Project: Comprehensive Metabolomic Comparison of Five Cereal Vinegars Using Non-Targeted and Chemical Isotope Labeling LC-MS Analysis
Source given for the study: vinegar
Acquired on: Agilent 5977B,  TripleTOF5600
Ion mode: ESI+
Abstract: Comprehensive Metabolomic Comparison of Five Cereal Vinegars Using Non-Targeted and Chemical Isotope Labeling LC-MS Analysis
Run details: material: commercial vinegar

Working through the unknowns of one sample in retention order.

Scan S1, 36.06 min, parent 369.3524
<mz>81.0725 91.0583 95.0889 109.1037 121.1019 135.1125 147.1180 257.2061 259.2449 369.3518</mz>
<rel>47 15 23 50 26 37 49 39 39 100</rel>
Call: Ion formula probably C27H45+.

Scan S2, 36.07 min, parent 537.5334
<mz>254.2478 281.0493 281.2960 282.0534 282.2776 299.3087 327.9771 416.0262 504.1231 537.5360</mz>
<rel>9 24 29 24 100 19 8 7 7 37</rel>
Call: Ion formula probably C34H69N2O2+. This scan alone may not settle the call.

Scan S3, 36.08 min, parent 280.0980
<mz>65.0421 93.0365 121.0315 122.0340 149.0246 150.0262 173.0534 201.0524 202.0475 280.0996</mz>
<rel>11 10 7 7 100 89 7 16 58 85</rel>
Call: Ion formula probably C17H14NO3+.

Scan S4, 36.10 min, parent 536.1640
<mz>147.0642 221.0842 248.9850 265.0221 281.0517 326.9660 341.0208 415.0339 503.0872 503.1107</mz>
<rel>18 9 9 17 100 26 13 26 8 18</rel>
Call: Reads as siloxane background ion.

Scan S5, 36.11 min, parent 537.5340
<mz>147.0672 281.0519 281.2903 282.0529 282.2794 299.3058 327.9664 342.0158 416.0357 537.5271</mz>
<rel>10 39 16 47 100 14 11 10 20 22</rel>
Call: Ion formula probably C34H69N2O2+.

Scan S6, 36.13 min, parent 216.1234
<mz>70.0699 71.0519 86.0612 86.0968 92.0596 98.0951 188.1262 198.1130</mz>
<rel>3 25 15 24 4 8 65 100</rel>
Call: Losses from the precursor: H2O to 198.1130. Small ions: 86.0968 C5H12N+, 86.0612 C4H8NO+. Often a marker: 86.0968 (leucine or isoleucine immonium); isomers are possible. No confident formula. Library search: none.

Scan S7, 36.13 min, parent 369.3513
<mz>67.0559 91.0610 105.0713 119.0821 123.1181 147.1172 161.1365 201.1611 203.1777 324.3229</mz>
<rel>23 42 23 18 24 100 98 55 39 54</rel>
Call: Ion formula probably C27H45+.

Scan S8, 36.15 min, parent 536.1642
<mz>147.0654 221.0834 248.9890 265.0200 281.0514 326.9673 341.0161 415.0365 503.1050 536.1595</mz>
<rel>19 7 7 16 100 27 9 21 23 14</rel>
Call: Reads as siloxane background ion.

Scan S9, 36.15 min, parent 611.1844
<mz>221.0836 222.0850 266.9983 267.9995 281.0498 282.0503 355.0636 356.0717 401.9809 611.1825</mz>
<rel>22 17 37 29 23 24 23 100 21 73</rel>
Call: Reads as siloxane background ion.

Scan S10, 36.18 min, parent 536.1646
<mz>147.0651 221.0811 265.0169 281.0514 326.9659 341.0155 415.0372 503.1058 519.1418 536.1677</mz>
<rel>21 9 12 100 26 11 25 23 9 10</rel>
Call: Reads as siloxane background ion.

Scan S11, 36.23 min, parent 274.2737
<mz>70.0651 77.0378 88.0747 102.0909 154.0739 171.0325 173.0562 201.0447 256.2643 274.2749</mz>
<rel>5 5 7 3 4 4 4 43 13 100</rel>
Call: Composition C16H36NO2+; not identified further.

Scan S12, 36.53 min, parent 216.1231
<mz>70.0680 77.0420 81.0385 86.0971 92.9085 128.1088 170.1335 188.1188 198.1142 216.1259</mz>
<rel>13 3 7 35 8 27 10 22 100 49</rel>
<ion>"" "" "" "C5H12N+" "" "" "" "" "C10H16NO3+ (loss of H2O)" "C10H18NO4+ (precursor)"</ion>
Call: Ion formula probably C10H18NO4+. This scan alone may not settle the call.

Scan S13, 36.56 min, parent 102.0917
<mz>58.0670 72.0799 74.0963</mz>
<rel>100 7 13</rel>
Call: Ion formula probably C5H12NO+. This spectrum alone may not be enough to confirm it. Much of the strong signal is not assigned to this ion.

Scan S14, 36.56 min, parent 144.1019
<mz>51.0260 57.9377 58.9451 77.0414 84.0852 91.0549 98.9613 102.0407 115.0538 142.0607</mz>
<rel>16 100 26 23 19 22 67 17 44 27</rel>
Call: Ion formula probably C7H14NO2+. This spectrum alone may not be enough to confirm it. Much of the strong signal is not assigned to this ion.

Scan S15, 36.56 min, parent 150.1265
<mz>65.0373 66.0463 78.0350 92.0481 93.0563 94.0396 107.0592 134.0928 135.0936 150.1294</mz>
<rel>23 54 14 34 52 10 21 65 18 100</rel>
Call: Ion formula probably C10H16N+. This scan alone may not settle the call.

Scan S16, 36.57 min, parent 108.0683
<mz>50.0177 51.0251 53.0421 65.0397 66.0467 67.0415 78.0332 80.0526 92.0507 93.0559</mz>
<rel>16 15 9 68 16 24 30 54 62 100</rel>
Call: Small ions: 92.0507 C6H6N+, 65.0397 C5H5+. No confident formula. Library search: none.

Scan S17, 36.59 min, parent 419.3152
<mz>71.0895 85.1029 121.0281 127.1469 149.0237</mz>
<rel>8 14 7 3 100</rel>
<ion>"" "" "C7H5O2+" "" "C8H5O3+"</ion>
Call: Likely Diisononyl phthalate, CC(C)CCCCCCOC(=O)c1ccccc1C(=O)OCCCCCCC(C)C or a close isomer (C26H42O4, [M+H]+).
Possible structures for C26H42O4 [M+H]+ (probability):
  0.73 Diisononyl phthalate, CC(C)CCCCCCOC(=O)c1ccccc1C(=O)OCCCCCCC(C)C
  0.08 Bis(3,5,5-trimethylhexyl) phthalate, CC(CCOC(=O)c1ccccc1C(=O)OCCC(C)CC(C)(C)C)CC(C)(C)C
  0.19 something else

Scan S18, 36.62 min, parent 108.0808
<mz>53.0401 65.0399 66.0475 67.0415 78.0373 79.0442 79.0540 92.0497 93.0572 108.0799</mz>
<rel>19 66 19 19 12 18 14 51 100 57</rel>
<ion>"" "" "" "" "" "" "C6H7+ (loss of CH3N)" "C6H6N+ (loss of CH4)" "C6H7N+•" "C7H10N+ (precursor)"</ion>
Call: Ion formula probably C7H10N+. This spectrum alone may not be enough to confirm it.

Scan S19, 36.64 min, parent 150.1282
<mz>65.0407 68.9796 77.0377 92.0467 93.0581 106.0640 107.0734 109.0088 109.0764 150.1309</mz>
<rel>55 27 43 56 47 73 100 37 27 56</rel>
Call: No confident formula. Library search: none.

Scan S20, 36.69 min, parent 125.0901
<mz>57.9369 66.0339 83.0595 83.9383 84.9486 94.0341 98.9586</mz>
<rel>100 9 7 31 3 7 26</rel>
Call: Ion formula probably C6H10N3+. What was isolated is the M+1 isotope of that ion.

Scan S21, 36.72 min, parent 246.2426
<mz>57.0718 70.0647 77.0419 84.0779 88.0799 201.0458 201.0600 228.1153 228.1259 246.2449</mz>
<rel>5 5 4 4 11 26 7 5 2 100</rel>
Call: Composition C14H32NO2+; not identified further.

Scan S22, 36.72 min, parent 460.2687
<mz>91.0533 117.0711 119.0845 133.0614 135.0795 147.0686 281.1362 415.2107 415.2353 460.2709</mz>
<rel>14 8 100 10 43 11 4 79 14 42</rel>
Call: Losses from the precursor: C2H7N to 415.2107. Small ions: 117.0711 C9H9+. No confident formula. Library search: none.

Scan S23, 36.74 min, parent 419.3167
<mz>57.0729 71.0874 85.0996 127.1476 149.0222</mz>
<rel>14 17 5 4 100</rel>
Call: Composition C26H43O4+; not identified further. This scan alone may not settle the call.

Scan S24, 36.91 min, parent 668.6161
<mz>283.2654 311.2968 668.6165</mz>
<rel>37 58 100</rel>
<ion>"C18H35O2+" "C20H39O2+" "C41H82NO5+ (precursor)"</ion>
Call: Ion formula probably C41H82NO5+. This scan alone may not settle the call.

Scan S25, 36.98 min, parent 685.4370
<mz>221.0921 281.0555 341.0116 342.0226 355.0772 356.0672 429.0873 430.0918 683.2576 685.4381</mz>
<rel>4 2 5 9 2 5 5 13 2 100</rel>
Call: Composition C42H63NaO4P+; not identified further. Another ion of the same compound would help confirm this.

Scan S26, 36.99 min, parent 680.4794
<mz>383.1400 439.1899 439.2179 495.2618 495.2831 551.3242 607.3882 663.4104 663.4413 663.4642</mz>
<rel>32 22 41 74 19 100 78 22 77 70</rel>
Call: Ion formula probably C42H67NO4P+.

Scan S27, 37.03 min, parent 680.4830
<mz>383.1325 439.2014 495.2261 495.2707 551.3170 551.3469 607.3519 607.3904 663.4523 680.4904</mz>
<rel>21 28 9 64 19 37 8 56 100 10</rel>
<ion>"" "C26H32O4P+" "" "C30H40O4P+" "" "" "" "C38H56O4P+ (loss of C4H11N)" "C42H64O4P+ (loss of NH3)" ""</ion>
Call: Ion formula probably C42H67NO4P+. Another ion of the same compound would help confirm this.

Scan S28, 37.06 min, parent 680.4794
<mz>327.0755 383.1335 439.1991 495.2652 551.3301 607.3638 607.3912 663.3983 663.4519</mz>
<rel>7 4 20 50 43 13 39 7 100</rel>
<ion>"" "" "" "C30H40O4P+" "C34H48O4P+" "" "C38H56O4P+ (loss of C4H11N)" "" "C42H64O4P+ (loss of NH3)"</ion>
Call: Likely Tris(2,4-di-tert-butylphenyl)phosphate, CC(C)(C)c1ccc(OP(=O)(Oc2ccc(C(C)(C)C)cc2C(C)(C)C)Oc2ccc(C(C)(C)C)cc2C(C)(C)C)c(C(C)(C)C)c1 (C42H63O4P, [M+NH4]+). Likely class: Organic phosphoric acids and derivatives.
Possible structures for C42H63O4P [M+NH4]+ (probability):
  0.72 Tris(2,4-di-tert-butylphenyl)phosphate, CC(C)(C)c1ccc(OP(=O)(Oc2ccc(C(C)(C)C)cc2C(C)(C)C)Oc2ccc(C(C)(C)C)cc2C(C)(C)C)c(C(C)(C)C)c1
  0.04 tris(3,5-ditert-butylphenyl) phosphate, CC(C)(C)c1cc(OP(=O)(Oc2cc(C(C)(C)C)cc(C(C)(C)C)c2)Oc2cc(C(C)(C)C)cc(C(C)(C)C)c2)cc(C(C)(C)C)c1
  0.24 something else

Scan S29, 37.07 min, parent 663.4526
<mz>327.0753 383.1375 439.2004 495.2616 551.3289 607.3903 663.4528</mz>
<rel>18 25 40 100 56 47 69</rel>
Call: Ion formula probably C42H64O4P+. Another ion of the same compound would help confirm this.

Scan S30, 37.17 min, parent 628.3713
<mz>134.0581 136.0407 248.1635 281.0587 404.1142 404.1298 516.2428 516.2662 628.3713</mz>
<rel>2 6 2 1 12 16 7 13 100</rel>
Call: Ion formula probably C38H50N3O5+.

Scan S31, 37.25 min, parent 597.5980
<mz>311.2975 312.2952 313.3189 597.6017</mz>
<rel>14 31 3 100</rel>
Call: Ion formula probably C38H78NO3+. What was isolated is the M+1 isotope of that ion.

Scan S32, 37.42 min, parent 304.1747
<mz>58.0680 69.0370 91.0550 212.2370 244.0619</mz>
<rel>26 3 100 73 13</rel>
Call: Ion formula probably C14H26NO6+. This spectrum alone may not be enough to confirm it.

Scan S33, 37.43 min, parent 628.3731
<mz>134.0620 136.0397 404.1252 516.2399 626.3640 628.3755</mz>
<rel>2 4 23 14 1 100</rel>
<ion>"" "C7H6NO2+" "C22H18N3O5+" "" "" "C38H50N3O5+ (precursor)"</ion>
Call: Likely Bemotrizinol, CCCCC(CC)COc1ccc(-c2nc(-c3ccc(OC)cc3)nc(-c3ccc(OCC(CC)CCCC)cc3O)n2)c(O)c1 (C38H49N3O5, [M+H]+). Likely class: Phenol ethers.
Possible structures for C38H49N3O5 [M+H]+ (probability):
  0.71 Bemotrizinol, CCCCC(CC)COc1ccc(-c2nc(-c3ccc(OC)cc3)nc(-c3ccc(OCC(CC)CCCC)cc3O)n2)c(O)c1
  0.04 CCCCC(CC)COc1cc(O)cc(-c2nc(-c3ccc(OC)cc3)nc(-c3ccc(OCC(CC)CCCC)cc3O)n2)c1
  0.03 CCC(C)CC(CC)Oc1ccc(-c2nc(-c3ccc(OC)cc3)nc(-c3ccc(OC(CC)CC(C)CC)cc3O)n2)c(O)c1
  0.22 something else

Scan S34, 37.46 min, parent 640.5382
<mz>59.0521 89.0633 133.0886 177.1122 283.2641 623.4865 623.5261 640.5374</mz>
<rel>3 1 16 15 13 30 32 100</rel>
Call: Ion formula probably C34H74NO9+.
